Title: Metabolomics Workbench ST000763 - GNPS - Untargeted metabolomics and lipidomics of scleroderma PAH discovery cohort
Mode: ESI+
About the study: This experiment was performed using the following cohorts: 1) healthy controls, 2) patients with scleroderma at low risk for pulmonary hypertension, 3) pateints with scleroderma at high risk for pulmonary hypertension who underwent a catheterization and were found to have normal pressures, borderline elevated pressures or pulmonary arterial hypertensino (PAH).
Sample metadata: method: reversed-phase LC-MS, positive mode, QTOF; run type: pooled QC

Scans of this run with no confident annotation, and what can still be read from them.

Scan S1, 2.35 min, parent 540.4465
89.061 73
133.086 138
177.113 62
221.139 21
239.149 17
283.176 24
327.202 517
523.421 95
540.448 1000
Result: C28H62NO8+; most likely C28H58O8 as [M+NH4]+. No structure assigned.
Structure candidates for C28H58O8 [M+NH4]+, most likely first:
CCCCCCCCCCCCCCOCCOCCOCCOCCOCCOCCOCCO 0.26
CCCCCCCCCCCCC(C)OCCOCCOCCOCCOCCOCCOCCO (in silico) 0.06
something else 0.68
Annotated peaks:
m/z 283.176 C12H27O7+
m/z 327.202 C14H31O8+
m/z 523.421 C28H59O8+ (NH3 lost)
m/z 540.448 C28H62NO8+ (precursor)

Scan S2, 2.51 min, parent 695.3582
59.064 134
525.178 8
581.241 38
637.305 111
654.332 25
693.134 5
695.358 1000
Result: Best ion formula, uncertain: C35H57N2O8P2+. This ion alone may not settle the call.
Annotated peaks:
m/z 581.241 C29H43O8P2+
m/z 637.305 C33H51O8P2+ (C2H6N2 lost)
m/z 654.332 C33H54NO8P2+ (C2H3N lost)
m/z 695.358 C35H57N2O8P2+ (precursor)

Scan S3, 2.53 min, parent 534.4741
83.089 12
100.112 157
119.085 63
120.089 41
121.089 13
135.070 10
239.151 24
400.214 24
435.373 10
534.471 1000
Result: By mass alone: 100.112 C6H14N+. Candidate ion formulas, none certain: C30H64NO6+ (48% of fragment height).

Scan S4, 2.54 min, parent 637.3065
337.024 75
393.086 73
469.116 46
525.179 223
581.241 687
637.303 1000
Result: Best ion formula, uncertain: C33H51O8P2+. This ion alone may not settle the call.
Annotated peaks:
m/z 393.086 C15H23O8P2+
m/z 469.116 C21H27O8P2+
m/z 525.179 C25H35O8P2+
m/z 581.241 C29H43O8P2+ (C4H8 lost)
m/z 637.303 C33H51O8P2+ (precursor)

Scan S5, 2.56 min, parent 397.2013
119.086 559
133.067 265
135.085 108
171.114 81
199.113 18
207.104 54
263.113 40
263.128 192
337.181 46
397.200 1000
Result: Ion formula C24H29O5+; adduct and structure open. A better scan would help confirm this.
Annotated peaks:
m/z 119.086 C9H11+
m/z 263.128 C15H19O4+
m/z 337.181 C22H25O3+ (C2H4O2 lost)
m/z 397.200 C24H29O5+ (precursor)

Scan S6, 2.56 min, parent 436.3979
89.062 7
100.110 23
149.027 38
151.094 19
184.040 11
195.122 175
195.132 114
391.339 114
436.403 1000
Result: Best ion formula, uncertain: C24H54NO5+. A better scan would help confirm this.

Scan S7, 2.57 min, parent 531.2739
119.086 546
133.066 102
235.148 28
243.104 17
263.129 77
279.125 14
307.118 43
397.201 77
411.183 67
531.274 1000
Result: Best ion formula, uncertain: C33H39O6+. This ion alone may not settle the call.
Annotated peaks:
m/z 119.086 C9H11+
m/z 133.066 C9H9O+
m/z 235.148 C18H19+
m/z 263.129 C15H19O4+
m/z 307.118 C16H19O6+
m/z 397.201 C24H29O5+
m/z 411.183 C24H27O6+
m/z 531.274 C33H39O6+ (precursor)

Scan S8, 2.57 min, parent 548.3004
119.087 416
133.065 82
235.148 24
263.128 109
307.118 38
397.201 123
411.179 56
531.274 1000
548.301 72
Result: C33H42NO6+; most likely C33H38O6 as [M+NH4]+. No structure assigned.
Annotated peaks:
m/z 119.087 C9H11+
m/z 133.065 C9H9O+
m/z 263.128 C15H19O4+
m/z 397.201 C24H29O5+
m/z 411.179 C24H27O6+
m/z 531.274 C33H39O6+ (NH3 lost)
m/z 548.301 C33H42NO6+ (precursor)
